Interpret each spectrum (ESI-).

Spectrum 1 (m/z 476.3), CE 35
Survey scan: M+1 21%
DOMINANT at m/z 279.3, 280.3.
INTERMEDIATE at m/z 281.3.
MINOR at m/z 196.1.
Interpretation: Tentative composition C23H43NO7P-. The call may need more than this one scan. (p = 0.79). It comes off at 80.7 min.

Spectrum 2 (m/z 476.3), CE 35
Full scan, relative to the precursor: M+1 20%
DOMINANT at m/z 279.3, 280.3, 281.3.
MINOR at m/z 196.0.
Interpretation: Tentative composition C23H43NO7P-. The call may need more than this one scan. (p = 0.79). It comes off at 80.6 min.

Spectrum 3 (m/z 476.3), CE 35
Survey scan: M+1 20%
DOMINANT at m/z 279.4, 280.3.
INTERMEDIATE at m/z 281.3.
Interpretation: Tentative composition C23H43NO7P-. The call may need more than this one scan. It comes off at 81.0 min.

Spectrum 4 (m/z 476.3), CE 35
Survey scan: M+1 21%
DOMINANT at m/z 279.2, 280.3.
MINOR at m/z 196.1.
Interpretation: Tentative composition C23H43NO7P-. The call may need more than this one scan. It comes off at 80.9 min.

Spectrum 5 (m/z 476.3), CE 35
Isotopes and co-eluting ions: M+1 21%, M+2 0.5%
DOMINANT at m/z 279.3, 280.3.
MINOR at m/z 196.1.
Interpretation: Tentative composition C23H43NO7P-. The call may need more than this one scan. It comes off at 80.9 min.

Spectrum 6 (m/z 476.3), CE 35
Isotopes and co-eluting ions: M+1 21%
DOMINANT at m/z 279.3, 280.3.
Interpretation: Tentative composition C23H43NO7P-. The call may need more than this one scan. It comes off at 80.9 min.

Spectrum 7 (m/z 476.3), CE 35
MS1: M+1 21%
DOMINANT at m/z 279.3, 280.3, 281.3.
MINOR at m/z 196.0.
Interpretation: Tentative composition C23H43NO7P-. The call may need more than this one scan. It comes off at 81.1 min.

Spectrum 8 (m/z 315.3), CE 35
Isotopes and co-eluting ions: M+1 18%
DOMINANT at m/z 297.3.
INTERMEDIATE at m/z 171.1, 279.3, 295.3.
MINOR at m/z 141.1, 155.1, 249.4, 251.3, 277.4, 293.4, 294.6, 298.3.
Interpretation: Tentative composition C18H35O4-. The call may need more than this one scan. It comes off at 81.2 min.

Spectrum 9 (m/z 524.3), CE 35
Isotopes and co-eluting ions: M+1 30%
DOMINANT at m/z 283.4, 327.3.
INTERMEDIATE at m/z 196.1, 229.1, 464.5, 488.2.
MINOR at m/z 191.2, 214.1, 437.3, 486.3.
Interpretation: Tentative composition C27H43NO7P-. The call may need more than this one scan. It comes off at 80.1 min.

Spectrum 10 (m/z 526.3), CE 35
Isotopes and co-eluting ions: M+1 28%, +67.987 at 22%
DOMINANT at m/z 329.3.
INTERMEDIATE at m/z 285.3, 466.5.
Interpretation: Tentative composition C27H45NO7P-. The call may need more than this one scan. (p = 0.76). It comes off at 81.1 min.

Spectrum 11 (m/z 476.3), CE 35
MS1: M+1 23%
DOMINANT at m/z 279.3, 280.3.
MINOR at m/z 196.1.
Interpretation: Tentative composition C23H43NO7P-. The call may need more than this one scan. It comes off at 80.5 min.

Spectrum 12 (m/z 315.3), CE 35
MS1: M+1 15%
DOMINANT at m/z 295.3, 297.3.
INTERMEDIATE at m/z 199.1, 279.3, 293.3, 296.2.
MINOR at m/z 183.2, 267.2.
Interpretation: Tentative composition C18H35O4-. The call may need more than this one scan. It comes off at 80.0 min.

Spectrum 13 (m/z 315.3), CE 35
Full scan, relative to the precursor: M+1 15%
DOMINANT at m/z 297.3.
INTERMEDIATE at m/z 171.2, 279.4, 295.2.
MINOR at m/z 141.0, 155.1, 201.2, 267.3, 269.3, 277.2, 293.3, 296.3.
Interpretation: Tentative composition C18H35O4-. The call may need more than this one scan. It comes off at 81.2 min.

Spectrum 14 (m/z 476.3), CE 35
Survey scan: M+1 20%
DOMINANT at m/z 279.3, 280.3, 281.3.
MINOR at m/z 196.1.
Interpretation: Tentative composition C23H43NO7P-. The call may need more than this one scan. (p = 0.79). It comes off at 80.6 min.

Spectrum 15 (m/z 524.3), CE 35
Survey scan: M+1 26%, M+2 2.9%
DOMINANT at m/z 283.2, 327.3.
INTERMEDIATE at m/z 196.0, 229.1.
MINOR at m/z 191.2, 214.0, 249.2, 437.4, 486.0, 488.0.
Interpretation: Tentative composition C27H43NO7P-. The call may need more than this one scan. (p = 0.79). It comes off at 80.0 min.

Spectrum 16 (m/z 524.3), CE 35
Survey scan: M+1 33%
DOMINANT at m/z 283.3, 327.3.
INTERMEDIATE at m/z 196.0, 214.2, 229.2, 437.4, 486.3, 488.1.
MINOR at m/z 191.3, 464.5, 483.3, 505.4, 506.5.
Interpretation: Tentative composition C27H43NO7P-. The call may need more than this one scan. It comes off at 80.1 min.

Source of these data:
Listed for the study as a whole: food metagenome, blank sample
MS platform: LTQ-FT (Thermo Fisher Scientific)
Run details: food: Pork hum; organism: food metagenome
Title: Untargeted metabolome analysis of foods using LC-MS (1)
